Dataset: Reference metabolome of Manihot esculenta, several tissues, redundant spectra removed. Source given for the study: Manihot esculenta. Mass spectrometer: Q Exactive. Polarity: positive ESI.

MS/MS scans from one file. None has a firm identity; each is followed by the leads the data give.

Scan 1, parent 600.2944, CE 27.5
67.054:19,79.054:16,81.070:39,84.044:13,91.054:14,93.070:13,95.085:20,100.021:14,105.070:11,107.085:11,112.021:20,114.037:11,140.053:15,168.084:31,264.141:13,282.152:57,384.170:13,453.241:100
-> Ranked ion formulas (unconfirmed): C28H46N3O9S+ (score 0.48, explains 100%). Fragments with one fitting formula: 107.085 C8H11+, 105.070 C8H9+, 95.085 C7H11+, 93.070 C7H9+, 91.054 C7H7+, 84.044 C4H6NO+, 81.070 C6H9+, 79.054 C6H7+, 67.054 C5H7+.

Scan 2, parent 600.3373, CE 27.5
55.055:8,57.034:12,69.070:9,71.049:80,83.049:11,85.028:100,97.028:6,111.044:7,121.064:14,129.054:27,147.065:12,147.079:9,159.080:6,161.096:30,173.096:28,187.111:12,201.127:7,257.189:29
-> Best ion formula, uncertain: C30H50NO11+. Confidence 0.61.
Assigned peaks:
- 55.055 = C4H7+
- 57.034 = C3H5O+
- 69.070 = C5H9+
- 71.049 = C4H7O+
- 83.049 = C5H7O+
- 85.028 = C4H5O2+
- 97.028 = C5H5O2+
- 111.044 = C6H7O2+
- 121.064 = C8H9O+
- 129.054 = C6H9O3+
- 147.065 = C6H11O4+
- 147.079 = C10H11O+
- 159.080 = C11H11O+
- 161.096 = C11H13O+
- 173.096 = C12H13O+
- 187.111 = C13H15O+
- 201.127 = C14H17O+
- 257.189 = C18H25O+

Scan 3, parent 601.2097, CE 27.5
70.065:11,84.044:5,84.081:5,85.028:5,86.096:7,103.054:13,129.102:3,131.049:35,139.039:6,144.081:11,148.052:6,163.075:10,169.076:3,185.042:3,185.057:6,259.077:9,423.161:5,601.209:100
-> Ranked ion formulas (unconfirmed): C23H33N6O13+ (score 0.46, explains 97%). Fragments with one fitting formula: 144.081 C10H10N+, 139.039 C7H7O3+, 129.102 C6H13N2O+, 103.054 C8H7+, 86.096 C5H12N+, 85.028 C4H5O2+, 84.081 C5H10N+, 84.044 C4H6NO+, 70.065 C4H8N+. Often a marker: 86.096 (leucine or isoleucine immonium), 70.065 (proline immonium); isomers are possible.

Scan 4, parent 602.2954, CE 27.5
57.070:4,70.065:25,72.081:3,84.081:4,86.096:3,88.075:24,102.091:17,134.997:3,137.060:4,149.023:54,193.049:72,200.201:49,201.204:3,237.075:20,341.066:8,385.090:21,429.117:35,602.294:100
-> Ranked ion formulas (unconfirmed): C32H44NO10+ (score 0.75, explains 91%). Under C32H44NO10+: fragment formulas: 429.117 C22H21O9+, 385.090 C20H17O8+, 341.066 C18H13O7+, 237.075 C12H13O5+, 200.201 C12H26NO+, 193.049 C10H9O4+, 149.023 C8H5O3+, 137.060 C8H9O2+, 57.070 C4H9+.

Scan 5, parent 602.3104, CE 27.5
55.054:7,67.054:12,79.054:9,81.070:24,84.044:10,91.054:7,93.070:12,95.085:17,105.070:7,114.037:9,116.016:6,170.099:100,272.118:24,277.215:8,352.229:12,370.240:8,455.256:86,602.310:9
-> Fragments with one fitting formula: 105.070 C8H9+, 95.085 C7H11+, 93.070 C7H9+, 91.054 C7H7+, 84.044 C4H6NO+, 81.070 C6H9+, 79.054 C6H7+, 67.054 C5H7+, 55.054 C4H7+.

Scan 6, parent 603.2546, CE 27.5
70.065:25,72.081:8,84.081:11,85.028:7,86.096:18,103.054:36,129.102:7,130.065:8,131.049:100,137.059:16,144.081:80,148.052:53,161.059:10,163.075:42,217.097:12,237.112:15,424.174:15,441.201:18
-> Ranked ion formulas (unconfirmed): C30H39N2O11+ (score 0.30, explains 97%). Losses from the precursor: C6H10O5 to 441.201. Fragments with one fitting formula: 144.081 C10H10N+, 130.065 C9H8N+, 129.102 C6H13N2O+, 103.054 C8H7+, 86.096 C5H12N+, 85.028 C4H5O2+, 84.081 C5H10N+, 72.081 C4H10N+, 70.065 C4H8N+. Often a marker: 86.096 (leucine or isoleucine immonium), 70.065 (proline immonium); isomers are possible.

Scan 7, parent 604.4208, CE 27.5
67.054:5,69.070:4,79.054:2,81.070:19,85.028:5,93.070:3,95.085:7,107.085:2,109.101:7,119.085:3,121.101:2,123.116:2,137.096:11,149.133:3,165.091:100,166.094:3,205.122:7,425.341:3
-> Best ion formula, uncertain: C35H58NO7+. Likely class: Prenol lipids. Confidence 0.81.
Assigned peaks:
- 67.054 = C5H7+
- 69.070 = C5H9+
- 81.070 = C6H9+
- 85.028 = C4H5O2+
- 95.085 = C7H11+
- 109.101 = C8H13+
- 137.096 = C9H13O+
- 165.091 = C10H13O2+
- 205.122 = C13H17O2+

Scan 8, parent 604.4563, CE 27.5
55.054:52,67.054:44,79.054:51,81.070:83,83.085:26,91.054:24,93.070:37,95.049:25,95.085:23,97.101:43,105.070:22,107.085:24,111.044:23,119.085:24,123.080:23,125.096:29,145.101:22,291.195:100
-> C36H62NO6+; most likely C36H58O6 as [M+NH4]+. No structure assigned. Confidence 0.81.
Assigned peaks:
- 55.054 = C4H7+
- 67.054 = C5H7+
- 79.054 = C6H7+
- 81.070 = C6H9+
- 83.085 = C6H11+
- 91.054 = C7H7+
- 93.070 = C7H9+
- 95.049 = C6H7O+
- 95.085 = C7H11+
- 97.101 = C7H13+
- 105.070 = C8H9+
- 107.085 = C8H11+
- 111.044 = C6H7O2+
- 119.085 = C9H11+
- 123.080 = C8H11O+
- 125.096 = C8H13O+
- 145.101 = C11H13+
- 291.195 = C18H27O3+
